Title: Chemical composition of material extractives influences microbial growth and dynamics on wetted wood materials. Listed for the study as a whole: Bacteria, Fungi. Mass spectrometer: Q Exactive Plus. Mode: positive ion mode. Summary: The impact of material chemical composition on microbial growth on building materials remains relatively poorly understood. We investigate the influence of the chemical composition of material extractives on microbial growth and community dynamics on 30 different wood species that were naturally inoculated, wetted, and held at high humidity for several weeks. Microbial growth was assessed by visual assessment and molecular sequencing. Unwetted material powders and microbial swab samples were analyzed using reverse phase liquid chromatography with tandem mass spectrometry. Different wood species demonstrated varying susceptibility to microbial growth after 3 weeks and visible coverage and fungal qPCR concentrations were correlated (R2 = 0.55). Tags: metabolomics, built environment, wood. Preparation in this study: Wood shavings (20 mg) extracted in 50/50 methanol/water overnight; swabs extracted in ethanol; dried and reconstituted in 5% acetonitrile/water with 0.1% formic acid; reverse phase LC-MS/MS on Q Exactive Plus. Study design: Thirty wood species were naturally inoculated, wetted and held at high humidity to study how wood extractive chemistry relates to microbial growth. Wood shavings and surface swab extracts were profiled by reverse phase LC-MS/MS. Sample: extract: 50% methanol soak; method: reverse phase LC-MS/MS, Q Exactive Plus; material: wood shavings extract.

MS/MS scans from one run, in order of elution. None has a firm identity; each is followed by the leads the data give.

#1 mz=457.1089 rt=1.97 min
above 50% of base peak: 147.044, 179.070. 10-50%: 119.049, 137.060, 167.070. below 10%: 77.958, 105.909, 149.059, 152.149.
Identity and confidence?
Tentative formulas, best first: C18H21N2O12+ 0.48; C21H22NaO10+ 0.22.

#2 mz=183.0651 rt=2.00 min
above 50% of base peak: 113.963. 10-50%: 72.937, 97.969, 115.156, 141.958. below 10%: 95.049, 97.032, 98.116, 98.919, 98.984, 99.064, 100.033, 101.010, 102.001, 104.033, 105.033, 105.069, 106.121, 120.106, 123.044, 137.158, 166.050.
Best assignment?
Composition C9H11O4+; not identified further. A better scan would help confirm this. Some main peaks are unassigned, so the spectrum may be mixed.

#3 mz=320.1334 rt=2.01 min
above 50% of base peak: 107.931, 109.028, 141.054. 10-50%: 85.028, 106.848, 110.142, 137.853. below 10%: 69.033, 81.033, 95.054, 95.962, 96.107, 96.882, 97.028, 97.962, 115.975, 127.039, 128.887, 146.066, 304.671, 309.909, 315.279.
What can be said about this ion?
Ion C13H22NO8+, likely [M+NH4]+ of C13H18O8; structure open. Estimated probability 0.72.
Chance of each structure for C13H18O8 [M+NH4]+: COc1ccc(O)c(OC2OC(CO)C(O)C(O)C2O)c1: 5%; COc1cc(O)cc(OC2OC(CO)C(O)C(O)C2O)c1: 5%; Tachioside, COc1cc(OC2OC(CO)C(O)C(O)C2O)ccc1O: 3%; something else: 87%
Peak formulas, by exact mass: m/z 141.054 C7H9O3+ loss of C6H13NO5; m/z 127.039 C6H7O3+ loss of C7H15NO5; m/z 109.028 C6H5O2+; m/z 97.028 C5H5O2+; m/z 85.028 C4H5O2+; m/z 69.033 C4H5O+

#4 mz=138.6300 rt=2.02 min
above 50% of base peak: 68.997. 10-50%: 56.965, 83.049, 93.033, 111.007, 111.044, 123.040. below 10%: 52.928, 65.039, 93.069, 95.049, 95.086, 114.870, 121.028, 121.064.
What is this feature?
Not annotated.

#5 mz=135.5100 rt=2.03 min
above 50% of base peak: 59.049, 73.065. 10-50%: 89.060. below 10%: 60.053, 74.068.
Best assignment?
Not annotated.

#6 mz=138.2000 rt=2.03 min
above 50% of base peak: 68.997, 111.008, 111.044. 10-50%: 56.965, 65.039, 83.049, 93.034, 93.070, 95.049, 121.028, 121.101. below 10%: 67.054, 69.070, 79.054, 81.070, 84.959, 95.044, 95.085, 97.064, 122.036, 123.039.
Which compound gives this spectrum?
Not annotated.

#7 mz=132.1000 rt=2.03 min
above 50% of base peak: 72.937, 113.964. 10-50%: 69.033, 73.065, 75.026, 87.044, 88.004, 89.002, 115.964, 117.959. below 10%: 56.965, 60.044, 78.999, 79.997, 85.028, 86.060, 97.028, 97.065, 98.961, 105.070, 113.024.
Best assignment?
Fragments with one fitting formula: 87.044 C4H7O2+, 86.060 C4H8NO+, 60.044 C2H6NO+.

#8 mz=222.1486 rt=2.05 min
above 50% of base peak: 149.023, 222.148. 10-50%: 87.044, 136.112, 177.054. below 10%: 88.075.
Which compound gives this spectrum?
Fragments with one fitting formula: 136.112 C9H14N+, 87.044 C4H7O2+.
